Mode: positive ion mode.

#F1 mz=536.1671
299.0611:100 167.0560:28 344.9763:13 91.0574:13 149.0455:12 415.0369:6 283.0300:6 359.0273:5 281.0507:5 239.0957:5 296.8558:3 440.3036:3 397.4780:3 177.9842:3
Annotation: Reads as siloxane background ion. Estimated probability 0.95. tR 232 s.

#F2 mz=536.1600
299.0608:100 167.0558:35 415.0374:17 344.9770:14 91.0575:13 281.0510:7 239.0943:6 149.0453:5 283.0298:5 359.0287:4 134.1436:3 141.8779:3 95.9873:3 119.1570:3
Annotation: Reads as siloxane background ion. Estimated probability 0.95. tR 215 s.

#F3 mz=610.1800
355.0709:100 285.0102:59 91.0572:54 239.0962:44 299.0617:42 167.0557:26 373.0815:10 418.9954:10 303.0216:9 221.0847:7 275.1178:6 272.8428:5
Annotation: Reads as siloxane background ion. Estimated probability 0.95. tR 213 s.

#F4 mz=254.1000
172.0971:100[C8H14NO3+] 87.0442:81[C4H7O2+] 254.1001:21[precursor] 186.1125:14[C9H16NO3+] 194.0795:9[C8H13NNaO3+] 101.0598:8[C5H9O2+] 219.1231:4 131.0704:2
Annotation: [M+Na]+ of C10H17NO5; best candidate, uncertain: 2-[acetyl(2-acetyloxyethyl)amino]ethyl acetate, CC(=O)OCCN(CCOC(C)=O)C(C)=O. Estimated probability 0.65. tR 226 s.
Candidates for C10H17NO5 [M+Na]+, with the chance of each: 2-[acetyl(2-acetyloxyethyl)amino]ethyl acetate, CC(=O)OCCN(CCOC(C)=O)C(C)=O 0.65; none of these 0.35

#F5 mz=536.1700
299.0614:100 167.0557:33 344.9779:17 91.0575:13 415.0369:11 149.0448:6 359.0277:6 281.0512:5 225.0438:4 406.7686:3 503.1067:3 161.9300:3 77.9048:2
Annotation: Reads as siloxane background ion. Estimated probability 0.95. tR 220 s.

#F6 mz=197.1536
197.1536:100[precursor] 123.0807:20[C8H11O+] 95.0855:16[C7H11+] 179.1067:16 109.1011:9[C8H13+] 109.0646:7[C7H9O+] 179.1425:6[C12H19O+] 131.9745:6 161.1324:5[C12H17+] 113.9633:5 83.0859:5[C6H11+] 181.0025:4 137.0960:4[C9H13O+]
Annotation: Likely formula C12H20O2 ([M+H]+, ion C12H21O2+). Estimated probability 0.87. tR 211 s.
Candidates for C12H20O2 [M+H]+, with the chance of each: 6-Dodecen-4-olide, CCCCCC=CCC1CCC(=O)O1 0.15; Dodec-2-en-1,5-olide, CCCCCCCC1CC=CC(=O)O1 0.10; 3-(2-ethylhexylidene)oxolan-2-one, CCCCC(C=C1CCOC1=O)CC 0.08; 6-hexyl-3-methylideneoxan-2-one, C=C1CCC(CCCCCC)OC1=O 0.07; none of these 0.60

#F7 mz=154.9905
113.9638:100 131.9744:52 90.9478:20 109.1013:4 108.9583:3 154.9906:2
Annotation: Reads as inorganic or metal-containing ion. Estimated probability 0.80. tR 234 s.

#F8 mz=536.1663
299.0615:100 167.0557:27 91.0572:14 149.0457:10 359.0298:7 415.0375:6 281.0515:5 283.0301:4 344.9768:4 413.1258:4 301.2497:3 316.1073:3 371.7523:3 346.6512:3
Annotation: Reads as siloxane background ion. Estimated probability 0.95. tR 213 s.

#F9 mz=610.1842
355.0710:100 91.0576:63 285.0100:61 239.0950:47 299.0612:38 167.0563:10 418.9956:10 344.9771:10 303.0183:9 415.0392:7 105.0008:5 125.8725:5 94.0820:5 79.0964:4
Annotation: Reads as siloxane background ion. Estimated probability 0.95. tR 223 s.

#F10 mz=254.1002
172.0971:100[C8H14NO3+] 87.0442:82[C4H7O2+] 254.0998:21[precursor] 186.1127:15[C9H16NO3+] 101.0598:9[C5H9O2+] 194.0789:6[C8H13NNaO3+] 131.0701:5[C6H11O3+] 158.0813:5[C7H12NO3+] 219.1225:4
Annotation: [M+Na]+ of C10H17NO5; best candidate, uncertain: 2-[acetyl(2-acetyloxyethyl)amino]ethyl acetate, CC(=O)OCCN(CCOC(C)=O)C(C)=O. Class: Carboxylic acids and derivatives. Estimated probability 0.65. tR 232 s.
Candidates for C10H17NO5 [M+Na]+, with the chance of each: 2-[acetyl(2-acetyloxyethyl)amino]ethyl acetate, CC(=O)OCCN(CCOC(C)=O)C(C)=O 0.65; none of these 0.35

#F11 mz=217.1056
217.1054:100[precursor] 173.0812:17[C8H13O4+] 155.0705:17[C8H11O3+] 111.0443:11[C6H7O2+] 129.0545:3[C6H9O3+] 83.0493:2[C5H7O+] 199.0967:1[C10H15O4+] 89.0599:1[C4H9O2+] 80.9481:1 101.0596:1[C5H9O2+] 113.0593:1[C6H9O2+] 185.1001:1 127.0754:1 83.0858:1
Annotation: [M+H]+ of C10H16O5; a weak lead is Lactone G (AA-DEG), O=C1CCCCC(=O)OCCOCCO1 or something close to it. Estimated probability 0.62. tR 224 s.
Candidates for C10H16O5 [M+H]+, with the chance of each: Lactone G (AA-DEG), O=C1CCCCC(=O)OCCOCCO1 0.48; none of these 0.52

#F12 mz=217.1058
217.1055:100[precursor] 155.0705:19[C8H11O3+] 173.0812:18[C8H13O4+] 111.0442:12[C6H7O2+] 129.0549:6[C6H9O3+] 83.0494:4[C5H7O+] 101.0598:2[C5H9O2+] 89.0596:1[C4H9O2+] 80.9481:1 187.0095:1 199.0966:1[C10H15O4+] 172.9928:1 127.0757:1
Annotation: [M+H]+ of C10H16O5; a weak lead is Lactone G (AA-DEG), O=C1CCCCC(=O)OCCOCCO1 or something close to it. Estimated probability 0.62. tR 219 s.
Candidates for C10H16O5 [M+H]+, with the chance of each: Lactone G (AA-DEG), O=C1CCCCC(=O)OCCOCCO1 0.48; none of these 0.52

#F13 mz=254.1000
172.0970:100[C8H14NO3+] 87.0442:97[C4H7O2+] 254.0992:21[precursor] 186.1128:15[C9H16NO3+] 194.0790:8[C8H13NNaO3+] 131.0704:8[C6H11O3+] 101.0598:7[C5H9O2+] 219.1225:6 86.0604:3
Annotation: [M+Na]+ of C10H17NO5; best candidate, uncertain: 2-[acetyl(2-acetyloxyethyl)amino]ethyl acetate, CC(=O)OCCN(CCOC(C)=O)C(C)=O. Estimated probability 0.65. tR 216 s.
Candidates for C10H17NO5 [M+Na]+, with the chance of each: 2-[acetyl(2-acetyloxyethyl)amino]ethyl acetate, CC(=O)OCCN(CCOC(C)=O)C(C)=O 0.65; none of these 0.35

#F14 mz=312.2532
183.1020:100[C10H15O3+] 121.0647:40[C8H9O+] 89.0597:27 165.0914:14[C10H13O2+] 95.0494:7[C6H7O+] 248.9008:5 220.9063:5 266.9117:4 199.9558:4 120.8519:3 234.1026:3 93.8995:3
Annotation: [M+NH4]+ of C18H30O3; best candidate, uncertain: NP-40, CC(C)(C)CC(C)(C)c1ccc(OCCOCCO)cc1. Estimated probability 0.60. tR 232 s.
Candidates for C18H30O3 [M+NH4]+, with the chance of each: NP-40, CC(C)(C)CC(C)(C)c1ccc(OCCOCCO)cc1 0.60; none of these 0.40

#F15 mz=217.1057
217.1053:100[precursor] 155.0704:17[C8H11O3+] 173.0810:15[C8H13O4+] 111.0442:10[C6H7O2+] 129.0544:3[C6H9O3+] 101.0596:2[C5H9O2+] 83.0494:2[C5H7O+] 80.9481:1 89.0599:1[C4H9O2+] 168.9971:1 123.0815:1 165.1954:1
Annotation: [M+H]+ of C10H16O5; a weak lead is Lactone G (AA-DEG), O=C1CCCCC(=O)OCCOCCO1 or something close to it. Estimated probability 0.61. tR 230 s.
Candidates for C10H16O5 [M+H]+, with the chance of each: Lactone G (AA-DEG), O=C1CCCCC(=O)OCCOCCO1 0.48; none of these 0.52

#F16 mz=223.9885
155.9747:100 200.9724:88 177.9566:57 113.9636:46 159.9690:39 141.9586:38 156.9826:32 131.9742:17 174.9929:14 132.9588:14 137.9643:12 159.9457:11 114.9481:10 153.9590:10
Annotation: Reads as inorganic or metal-containing ion. Estimated probability 0.80. tR 213 s.

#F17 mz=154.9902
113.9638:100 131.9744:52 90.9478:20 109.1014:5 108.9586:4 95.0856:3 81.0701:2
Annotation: Reads as inorganic or metal-containing ion. Estimated probability 0.80. tR 212 s.

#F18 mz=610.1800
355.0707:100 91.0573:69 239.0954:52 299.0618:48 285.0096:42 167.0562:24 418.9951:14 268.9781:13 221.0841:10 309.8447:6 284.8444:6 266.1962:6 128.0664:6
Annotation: Reads as siloxane background ion. Estimated probability 0.95. tR 235 s.

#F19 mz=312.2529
183.1018:100[C10H15O3+] 121.0649:40[C8H9O+] 89.0599:23 165.0913:8[C10H13O2+] 95.0490:6[C6H7O+] 266.9110:5 93.0699:5[C7H9+] 248.9003:4 98.9843:4 146.9677:3 90.1273:3
Annotation: [M+NH4]+ of C18H30O3; best candidate, uncertain: NP-40, CC(C)(C)CC(C)(C)c1ccc(OCCOCCO)cc1. Estimated probability 0.60. tR 227 s.
Candidates for C18H30O3 [M+NH4]+, with the chance of each: NP-40, CC(C)(C)CC(C)(C)c1ccc(OCCOCCO)cc1 0.60; none of these 0.40

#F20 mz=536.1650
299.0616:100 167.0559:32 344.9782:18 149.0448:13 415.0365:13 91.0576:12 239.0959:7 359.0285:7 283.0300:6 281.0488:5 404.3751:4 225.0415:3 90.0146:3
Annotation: Reads as siloxane background ion. Estimated probability 0.95. tR 231 s.

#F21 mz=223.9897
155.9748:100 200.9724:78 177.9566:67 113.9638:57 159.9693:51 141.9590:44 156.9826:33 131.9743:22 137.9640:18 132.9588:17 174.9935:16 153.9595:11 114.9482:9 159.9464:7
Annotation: Reads as inorganic or metal-containing ion. Estimated probability 0.80. tR 226 s.

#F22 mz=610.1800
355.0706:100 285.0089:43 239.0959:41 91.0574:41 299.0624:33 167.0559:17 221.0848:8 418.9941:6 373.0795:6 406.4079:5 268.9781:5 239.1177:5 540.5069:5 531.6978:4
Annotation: Reads as siloxane background ion. Estimated probability 0.95. tR 229 s.

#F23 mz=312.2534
183.1019:100[C10H15O3+] 121.0650:35[C8H9O+] 89.0600:23 165.0917:15[C10H13O2+] 248.9005:10 95.0492:6[C6H7O+] 192.9113:6 93.0698:4[C7H9+] 266.9122:4 98.9843:4 94.9124:3 114.9125:3 248.2819:3 77.9819:3
Annotation: [M+NH4]+ of C18H30O3; best candidate, uncertain: NP-40, CC(C)(C)CC(C)(C)c1ccc(OCCOCCO)cc1. Estimated probability 0.60. tR 216 s.
Candidates for C18H30O3 [M+NH4]+, with the chance of each: NP-40, CC(C)(C)CC(C)(C)c1ccc(OCCOCCO)cc1 0.60; none of these 0.40

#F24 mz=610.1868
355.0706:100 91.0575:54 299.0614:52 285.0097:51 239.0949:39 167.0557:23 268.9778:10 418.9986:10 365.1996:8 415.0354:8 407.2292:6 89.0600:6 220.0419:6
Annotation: Reads as siloxane background ion. Estimated probability 0.95. tR 223 s.

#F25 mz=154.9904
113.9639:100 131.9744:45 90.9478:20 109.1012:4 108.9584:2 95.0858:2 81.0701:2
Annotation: Reads as iron adduct ion (FeC4H7N2O+). Estimated probability 0.92. tR 228 s.

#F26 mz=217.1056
217.1054:100[precursor] 155.0704:15[C8H11O3+] 173.0810:14[C8H13O4+] 111.0443:9[C6H7O2+] 129.0549:4[C6H9O3+] 80.9481:3 83.0494:2[C5H7O+] 199.0959:2[C10H15O4+] 123.0238:1 89.0597:1[C4H9O2+] 212.2619:1 199.0780:1 101.0598:1
Annotation: [M+H]+ of C10H16O5; a weak lead is Lactone G (AA-DEG), O=C1CCCCC(=O)OCCOCCO1 or something close to it. Estimated probability 0.61. tR 236 s.
Candidates for C10H16O5 [M+H]+, with the chance of each: Lactone G (AA-DEG), O=C1CCCCC(=O)OCCOCCO1 0.47; none of these 0.53

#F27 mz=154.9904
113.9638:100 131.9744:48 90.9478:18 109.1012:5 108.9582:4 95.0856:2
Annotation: Reads as iron adduct ion (FeC4H7N2O+). Estimated probability 0.92. tR 222 s.

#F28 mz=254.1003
172.0972:100[C8H14NO3+] 87.0442:95[C4H7O2+] 254.0999:20[precursor] 186.1128:15[C9H16NO3+] 101.0598:7[C5H9O2+] 194.0785:7[C8H13NNaO3+] 219.1228:6 131.0706:3
Annotation: [M+Na]+ of C10H17NO5; best candidate, uncertain: 2-[acetyl(2-acetyloxyethyl)amino]ethyl acetate, CC(=O)OCCN(CCOC(C)=O)C(C)=O. Class: Carboxylic acids and derivatives. Estimated probability 0.65. tR 221 s.
Candidates for C10H17NO5 [M+Na]+, with the chance of each: 2-[acetyl(2-acetyloxyethyl)amino]ethyl acetate, CC(=O)OCCN(CCOC(C)=O)C(C)=O 0.65; none of these 0.35

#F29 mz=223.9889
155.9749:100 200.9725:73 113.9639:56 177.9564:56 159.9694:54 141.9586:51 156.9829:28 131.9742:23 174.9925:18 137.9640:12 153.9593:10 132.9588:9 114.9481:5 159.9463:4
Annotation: Reads as inorganic or metal-containing ion. Estimated probability 0.80. tR 218 s.

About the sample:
Mass spectrometer: Q-Exactive
Run type: blank
Data set: Methylobacter Natural Product Discovery
